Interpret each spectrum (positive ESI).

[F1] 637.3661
114.055|111 <C5H8NO2+>
116.071|36
131.081|197 <C5H11N2O2+>
159.076|135 <C6H11N2O3+>
177.087|349 <C6H13N2O4+>
233.129|71 <C13H17N2O2+>
301.175|108 <C14H25N2O5+>
319.186|999 <C14H27N2O6+>
320.189|172
376.187|51
ID: Best ion formula, uncertain: C28H53N4O12+. Estimated probability 0.78. tR 5.4 min.

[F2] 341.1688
70.066|147 <C4H8N+>
86.097|47 <C5H12N+>
110.072|61
116.070|115 <C5H10NO2+>
229.155|66 <C11H21N2O3+>
341.168|999 <C14H26N2NaO6+ precursor>
ID: Ion C14H26N2NaO6+, likely [M+Na]+ of C14H26N2O6; structure open. Class: Carboxylic acids and derivatives. Another ion of the same compound would help confirm this. Estimated probability 0.87. tR 5.2 min.

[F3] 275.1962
70.065|222 <C4H8N+>
85.076|243 <C4H9N2+>
112.039|538 <C5H6NO2+>
114.055|319 <C5H8NO2+>
116.071|290 <C5H10NO2+>
127.112|221 <C8H15O+>
130.050|999 <C5H8NO3+>
131.081|452 <C5H11N2O2+>
148.060|629 <C5H10NO4+>
275.196|352 <C13H27N2O4+ precursor>
ID: Ion C13H27N2O4+, likely [M+H]+ of C13H26N2O4; structure open. Estimated probability 0.84. tR 6.6 min.

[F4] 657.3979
70.065|219 <C4H8N+>
126.055|79 <C6H8NO2+>
171.149|205 <C9H19N2O+>
195.113|70 <C10H15N2O2+>
199.144|252 <C10H19N2O2+>
263.139|999 <C14H19N2O3+>
264.143|150
360.191|960 <C19H26N3O4+>
361.195|196
657.395|550 <C34H53N6O7+ precursor>
ID: [M+H]+ of C34H52N6O7; probably CC(C)C(N)C(=O)NC(C(=O)NC(C(=O)N1CCCC1C(=O)N1CCCC1C(=O)NC(Cc1ccccc1)C(=O)O)C(C)C)C(C)C or a near isomer. Estimated probability 0.71. tR 6.1 min.
Ranked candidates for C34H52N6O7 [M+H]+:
  CC(C)C(N)C(=O)NC(C(=O)NC(C(=O)N1CCCC1C(=O)N1CCCC1C(=O)NC(Cc1ccccc1)C(=O)O)C(C)C)C(C)C, p=71%
  not listed, p=29%

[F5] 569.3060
70.066|44 <C4H8N+>
86.096|22
116.071|36
152.031|127 <C5H7NNaO3+>
229.156|22
296.146|999 <C13H23NNaO5+>
297.150|154
ID: Best ion formula, uncertain: C26H46N2NaO10+. Another ion of the same compound would help confirm this. Estimated probability 0.81. tR 6.7 min.

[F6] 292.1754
97.101|205 <C7H13+>
112.040|383 <C5H6NO2+>
125.096|209 <C8H13O+>
130.050|999 <C5H8NO3+>
148.060|645 <C5H10NO4+>
150.076|601 <C5H12NO4+>
272.149|568
273.152|195
274.165|196 <C13H24NO5+ loss of H2O>
292.175|197 <C13H26NO6+ precursor>
ID: Ion C13H26NO6+, likely [M+H]+ of C13H25NO6; structure open. Estimated probability 0.89. tR 4.9 min.

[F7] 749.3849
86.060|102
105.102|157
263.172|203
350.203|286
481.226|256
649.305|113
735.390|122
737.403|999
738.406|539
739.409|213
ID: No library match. No formula scored well. Fragments with one fitting formula: 105.102 C4H13N2O+, 86.060 C4H8NO+. tR 2.3 min.

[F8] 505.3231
70.066|99 <C4H8N+>
86.060|121 <C4H8NO+>
114.055|123 <C5H8NO2+>
116.071|148 <C5H10NO2+>
131.082|313 <C5H11N2O2+>
149.092|112 <C5H13N2O3+>
229.155|130 <C11H21N2O3+>
273.182|66 <C13H25N2O4+>
291.192|999 <C13H27N2O5+>
292.195|131
ID: Ion C23H45N4O8+, likely [M+H]+ of C23H44N4O8; structure open. Estimated probability 0.72. tR 4.4 min.

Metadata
Source: Burkholderia cenocepacia
Instrument: impact II
Method: positive mode, impact II
Medium: M9 minimal medium
Extract: C18 SPE
Strain: K56-2
Genotype: wild type
Data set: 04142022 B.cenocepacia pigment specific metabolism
